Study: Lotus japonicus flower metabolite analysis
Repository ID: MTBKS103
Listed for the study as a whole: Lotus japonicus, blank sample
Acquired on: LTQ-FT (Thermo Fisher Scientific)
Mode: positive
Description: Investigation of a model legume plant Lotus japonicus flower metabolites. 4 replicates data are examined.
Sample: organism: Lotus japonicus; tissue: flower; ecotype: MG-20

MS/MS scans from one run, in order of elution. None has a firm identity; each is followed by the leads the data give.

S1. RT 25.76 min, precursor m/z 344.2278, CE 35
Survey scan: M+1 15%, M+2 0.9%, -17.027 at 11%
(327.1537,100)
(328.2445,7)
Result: The ion is C14H34NO8+. This scan alone may not settle the call. Some main peaks are unassigned, so the spectrum may be mixed.

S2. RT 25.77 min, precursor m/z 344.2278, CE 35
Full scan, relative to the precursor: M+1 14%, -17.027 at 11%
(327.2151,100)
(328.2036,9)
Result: The ion is C14H34NO8+. This scan alone may not settle the call. Some main peaks are unassigned, so the spectrum may be mixed.

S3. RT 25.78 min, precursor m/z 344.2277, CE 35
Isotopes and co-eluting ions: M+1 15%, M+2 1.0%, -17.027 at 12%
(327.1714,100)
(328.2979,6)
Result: The ion is C14H34NO8+. This scan alone may not settle the call. Some main peaks are unassigned, so the spectrum may be mixed.
